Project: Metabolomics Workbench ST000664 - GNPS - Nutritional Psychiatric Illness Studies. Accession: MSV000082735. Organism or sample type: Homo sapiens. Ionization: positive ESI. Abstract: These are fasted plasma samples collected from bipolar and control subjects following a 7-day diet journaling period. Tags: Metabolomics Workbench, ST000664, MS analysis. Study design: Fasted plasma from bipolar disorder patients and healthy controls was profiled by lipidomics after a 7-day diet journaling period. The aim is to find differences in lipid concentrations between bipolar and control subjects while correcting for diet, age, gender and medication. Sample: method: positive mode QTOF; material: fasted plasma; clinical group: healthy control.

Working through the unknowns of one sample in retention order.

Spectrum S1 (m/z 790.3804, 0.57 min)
790.379 / 13% C44H56NO12+ (precursor); 415.217 / 6% C17H35O11+; 414.215 / 6% C20H32NO8+; 404.205 / 56% C22H30NO6+; 387.180 / 100% C22H27O6+; 267.123 / 8% C14H19O5+; 105.070 / 7% C8H9+
Tentative composition C44H56NO12+. This ion alone may not settle the call.

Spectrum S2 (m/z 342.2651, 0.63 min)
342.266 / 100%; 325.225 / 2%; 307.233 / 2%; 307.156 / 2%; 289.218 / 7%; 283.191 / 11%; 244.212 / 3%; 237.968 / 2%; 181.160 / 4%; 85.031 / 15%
Tentative composition C19H36NO4+. This scan alone may not settle the call.

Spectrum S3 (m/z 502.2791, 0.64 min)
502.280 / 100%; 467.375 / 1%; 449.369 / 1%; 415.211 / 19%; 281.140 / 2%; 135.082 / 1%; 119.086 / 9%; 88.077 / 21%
Formula candidates: C28H40NO7+ (score 0.55, explains 70%). Under C28H40NO7+: main product ions: 415.211 C24H31O6+, 281.140 C15H21O5+, 135.082 C9H11O+, 119.086 C9H11+.

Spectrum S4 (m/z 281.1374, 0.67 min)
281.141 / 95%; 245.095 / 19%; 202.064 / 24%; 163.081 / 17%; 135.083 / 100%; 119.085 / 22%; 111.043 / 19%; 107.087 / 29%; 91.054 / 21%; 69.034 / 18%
Losses from the precursor: C6H10O5 to 119.085. Small ions: 119.085 C9H11+, 107.087 C8H11+, 91.054 C7H7+, 69.034 C4H5O+. Often a marker: 91.054 (benzyl or tropylium); isomers are possible.

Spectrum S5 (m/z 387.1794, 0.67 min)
387.183 / 84% C22H27O6+ (precursor); 331.132 / 8%; 267.125 / 7%; 147.067 / 5%; 121.066 / 15%; 105.070 / 100% C8H9+
Likely formula C22H26O6 ([M+H]+, ion C22H27O6+).
Ranked candidates for C22H26O6 [M+H]+: 51% Cc1ccc(C2OC3COC(c4ccc(C)cc4)OC3C(C(O)CO)O2)cc1 | 5% Cc1ccc(C2OCC(C(O)C(O)C3COC(c4ccc(C)cc4)O3)O2)cc1 | 44% none of these

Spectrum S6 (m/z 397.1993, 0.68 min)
397.200 / 100% C24H29O5+ (precursor); 380.224 / 15%; 177.139 / 15%; 176.134 / 11%; 163.121 / 7%; 149.025 / 9%; 133.062 / 9%; 120.080 / 8%; 119.086 / 98% C9H11+; 107.085 / 7% C8H11+
The ion is C24H29O5+. This scan alone may not settle the call.

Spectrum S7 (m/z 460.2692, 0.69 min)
460.267 / 100% C26H38NO6+ (precursor); 443.209 / 4%; 415.211 / 58% C24H31O6+ loss of C2H7N; 281.138 / 8% C15H21O5+; 135.081 / 13% C9H11O+; 133.067 / 2%; 119.086 / 41% C9H11+
Tentative composition C26H38NO6+.

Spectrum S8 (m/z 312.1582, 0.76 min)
312.159 / 100% C19H22NO3+ (precursor); 295.194 / 6%; 227.070 / 82% C14H11O3+ from *C(=O)C=CC=CC=Cc1ccc2c(c1)OCO2; 199.076 / 15% C13H11O2+ from *C=CC=CC=Cc1ccc2c(c1)OCO2; 197.060 / 16% C13H9O2+; 169.064 / 50% C12H9O+; 141.070 / 52% C11H9+; 131.049 / 7% C9H7O+; 115.054 / 8% C9H7+; 112.076 / 11% C6H10NO+ from *C(=O)N1CCCCC1
Likely Piperettine, O=C(C=CC=CC=Cc1ccc2c(c1)OCO2)N1CCCCC1 (C19H21NO3, [M+H]+). Class: Benzodioxoles.
Ranked candidates for C19H21NO3 [M+H]+: 71% Piperettine, O=C(C=CC=CC=Cc1ccc2c(c1)OCO2)N1CCCCC1 | 29% none of these

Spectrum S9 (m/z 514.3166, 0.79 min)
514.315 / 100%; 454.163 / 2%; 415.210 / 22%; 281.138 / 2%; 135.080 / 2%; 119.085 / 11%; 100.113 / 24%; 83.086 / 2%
Small ions: 119.085 C9H11+, 100.113 C6H14N+, 83.086 C6H11+. Formula candidates: C30H44NO6+ (score 0.32, explains 85%).

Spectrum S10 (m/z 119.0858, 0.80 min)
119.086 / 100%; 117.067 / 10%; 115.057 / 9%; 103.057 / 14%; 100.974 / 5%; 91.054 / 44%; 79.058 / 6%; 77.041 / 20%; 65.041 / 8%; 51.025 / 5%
Tentative composition C9H11+. Possibly formed in the source.

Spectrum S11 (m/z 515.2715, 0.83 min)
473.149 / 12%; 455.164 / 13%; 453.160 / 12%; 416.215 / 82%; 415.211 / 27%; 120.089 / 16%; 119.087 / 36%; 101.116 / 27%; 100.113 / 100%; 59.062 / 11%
Small ions: 119.087 C9H11+, 100.113 C6H14N+.

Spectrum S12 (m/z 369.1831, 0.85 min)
369.183 / 51% C21H25N2O4+ (precursor); 313.119 / 100% C17H17N2O4+ loss of C4H8; 257.057 / 13% C13H9N2O4+; 227.046 / 4% C12H7N2O3+; 175.016 / 6%; 83.051 / 14%
Tentative composition C21H25N2O4+.

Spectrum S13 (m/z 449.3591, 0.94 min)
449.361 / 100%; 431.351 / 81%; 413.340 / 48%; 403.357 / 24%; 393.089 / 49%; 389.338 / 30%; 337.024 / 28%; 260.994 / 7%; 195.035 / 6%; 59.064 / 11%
Losses from the precursor: H2O to 431.351, 2 H2O to 413.340, CH2O2 to 403.357, C2H4O2 to 389.338.

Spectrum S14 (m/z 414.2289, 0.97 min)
414.224 / 29% C24H32NO5+ (precursor); 397.200 / 100% C24H29O5+ loss of NH3; 263.126 / 24% C15H19O4+; 232.984 / 6%; 217.125 / 7%; 135.079 / 23%; 133.064 / 7% C9H9O+; 129.057 / 8%; 119.086 / 85% C9H11+; 107.084 / 8%
Likely formula C24H28O5 ([M+NH4]+, ion C24H32NO5+).

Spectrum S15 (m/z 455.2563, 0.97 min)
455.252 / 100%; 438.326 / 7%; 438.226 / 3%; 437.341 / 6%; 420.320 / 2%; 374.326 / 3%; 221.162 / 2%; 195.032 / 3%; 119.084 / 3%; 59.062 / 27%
Tentative composition C26H35N2O5+. This ion alone may not settle the call.

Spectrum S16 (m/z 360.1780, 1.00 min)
343.157 / 16%; 163.076 / 100% C10H11O2+; 105.034 / 21% C7H5O+
[M+NH4]+ of C20H22O5; a weak lead is Di(propylene glycol) dibenzoate, CC(COCC(C)OC(=O)c1ccccc1)OC(=O)c1ccccc1 or something close to it.
Ranked candidates for C20H22O5 [M+NH4]+: 40% Di(propylene glycol) dibenzoate, CC(COCC(C)OC(=O)c1ccccc1)OC(=O)c1ccccc1 | 8% 3-(3-benzoyloxypropoxy)propyl benzoate, O=C(OCCCOCCCOC(=O)c1ccccc1)c1ccccc1 | 4% 2-(2-benzoyloxypropoxy)propyl benzoate, CC(COC(=O)c1ccccc1)OCC(C)OC(=O)c1ccccc1 | 3% 2-(1-benzoyloxypropan-2-yloxy)propyl benzoate, CC(COC(=O)c1ccccc1)OC(C)COC(=O)c1ccccc1 | 45% none of these

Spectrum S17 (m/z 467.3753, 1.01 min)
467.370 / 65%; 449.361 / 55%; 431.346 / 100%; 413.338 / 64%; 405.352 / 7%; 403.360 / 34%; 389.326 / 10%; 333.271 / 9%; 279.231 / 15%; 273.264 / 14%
Tentative composition C28H51O5+. This scan alone may not settle the call.

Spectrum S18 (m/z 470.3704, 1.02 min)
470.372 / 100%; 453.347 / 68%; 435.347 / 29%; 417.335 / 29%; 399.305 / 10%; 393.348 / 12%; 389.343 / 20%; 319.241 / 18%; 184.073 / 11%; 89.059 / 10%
Losses from the precursor: NH3 to 453.347. Small ions: 89.059 C4H9O2+. Often a marker: 89.059 (polyethylene glycol unit); isomers are possible.

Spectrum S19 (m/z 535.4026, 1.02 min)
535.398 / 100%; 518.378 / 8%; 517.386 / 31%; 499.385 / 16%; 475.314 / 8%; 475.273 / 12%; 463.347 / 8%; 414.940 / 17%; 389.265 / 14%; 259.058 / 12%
Losses from the precursor: NH3 to 518.378, 2 H2O to 499.385.

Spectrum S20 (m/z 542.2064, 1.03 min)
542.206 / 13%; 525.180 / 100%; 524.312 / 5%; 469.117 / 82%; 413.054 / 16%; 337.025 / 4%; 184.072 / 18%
Losses from the precursor: NH3 to 525.180. Formula candidates: C34H28N3O4+ (score 0.20, explains 88%).

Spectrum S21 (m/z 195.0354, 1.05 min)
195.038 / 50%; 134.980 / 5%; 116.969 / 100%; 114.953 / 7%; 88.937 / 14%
Reads as inorganic or metal-containing ion.

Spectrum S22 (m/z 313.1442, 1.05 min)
313.142 / 16% C19H21O4+ (precursor); 296.198 / 5%; 239.068 / 4%; 215.144 / 7% C15H19O+ loss of C4H2O3; 205.085 / 31% C12H13O3+; 149.023 / 100% C8H5O3+; 91.055 / 81% C7H7+
[M+H]+ of C19H20O4; probably Benzyl butyl phthalate, CCCCOC(=O)c1ccccc1C(=O)OCc1ccccc1 or a near isomer. Class: Benzene and substituted derivatives.
Ranked candidates for C19H20O4 [M+H]+: 45% Benzyl butyl phthalate, CCCCOC(=O)c1ccccc1C(=O)OCc1ccccc1 | 55% none of these

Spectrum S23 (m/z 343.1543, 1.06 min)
326.308 / 5%; 196.102 / 6%; 163.076 / 100% C10H11O2+; 105.034 / 30% C7H5O+
[M+H]+ of C20H22O5; best candidate, uncertain: Di(propylene glycol) dibenzoate, CC(COCC(C)OC(=O)c1ccccc1)OC(=O)c1ccccc1. Class: Benzene and substituted derivatives.
Ranked candidates for C20H22O5 [M+H]+: 68% Di(propylene glycol) dibenzoate, CC(COCC(C)OC(=O)c1ccccc1)OC(=O)c1ccccc1 | 9% 2-(2-benzoyloxypropoxy)propyl benzoate, CC(COC(=O)c1ccccc1)OCC(C)OC(=O)c1ccccc1 | 8% 3-(3-benzoyloxypropoxy)propyl benzoate, O=C(OCCCOCCCOC(=O)c1ccccc1)c1ccccc1 | 8% 2-(1-benzoyloxypropan-2-yloxy)propyl benzoate, CC(COC(=O)c1ccccc1)OC(C)COC(=O)c1ccccc1 | 7% none of these

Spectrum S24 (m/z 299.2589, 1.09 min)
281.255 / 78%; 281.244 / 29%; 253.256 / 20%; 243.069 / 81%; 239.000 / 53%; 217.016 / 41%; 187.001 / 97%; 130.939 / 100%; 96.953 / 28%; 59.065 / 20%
Tentative composition C18H35O3+. Much of the strong signal is not assigned to this ion.

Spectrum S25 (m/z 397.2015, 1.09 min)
397.202 / 100% C24H29O5+ (precursor); 263.126 / 69% C15H19O4+; 135.083 / 4%; 129.055 / 3% C6H9O3+; 119.086 / 78% C9H11+; 111.044 / 3% C6H7O2+
The ion is C24H29O5+.
Ranked candidates for C24H30O6 [M+H-H2O]+: 21% Dimethyldibenzylidene sorbitol, Cc1ccc(C2OC3COC(c4ccc(C)c(C)c4)OC3C(C(O)CO)O2)cc1C | 4% Cc1ccc(C)c(C2OC3COC(c4cc(C)ccc4C)OC3C(C(O)CO)O2)c1 | 75% none of these

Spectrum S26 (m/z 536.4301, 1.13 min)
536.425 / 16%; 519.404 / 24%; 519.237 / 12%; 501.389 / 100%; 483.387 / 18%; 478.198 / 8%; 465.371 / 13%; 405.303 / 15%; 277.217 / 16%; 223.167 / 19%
The ion is C32H58NO5+. This scan alone may not settle the call.

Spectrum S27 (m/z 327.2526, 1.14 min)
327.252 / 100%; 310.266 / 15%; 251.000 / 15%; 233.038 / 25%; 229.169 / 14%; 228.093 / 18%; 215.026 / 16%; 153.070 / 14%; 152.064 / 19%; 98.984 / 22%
Tentative composition C19H35O4+. This spectrum alone may not be enough to confirm it.

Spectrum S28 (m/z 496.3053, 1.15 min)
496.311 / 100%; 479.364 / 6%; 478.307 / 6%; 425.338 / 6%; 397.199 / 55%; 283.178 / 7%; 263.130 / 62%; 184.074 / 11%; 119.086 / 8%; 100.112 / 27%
Small ions: 119.086 C9H11+, 100.112 C6H14N+. Formula candidates: C30H42NO5+ (score 0.32, explains 50%).

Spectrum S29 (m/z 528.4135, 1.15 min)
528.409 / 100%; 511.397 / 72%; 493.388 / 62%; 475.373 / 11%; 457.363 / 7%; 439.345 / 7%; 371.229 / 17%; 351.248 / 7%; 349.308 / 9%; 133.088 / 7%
Tentative composition C26H58NO9+. This scan alone may not settle the call. Much of the strong signal is not assigned to this ion.

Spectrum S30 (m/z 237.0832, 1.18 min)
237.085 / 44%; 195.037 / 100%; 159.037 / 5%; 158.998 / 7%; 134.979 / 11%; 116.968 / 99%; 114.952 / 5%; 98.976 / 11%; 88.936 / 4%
Reads as calcium adduct ion (CaC8H21O3S+).
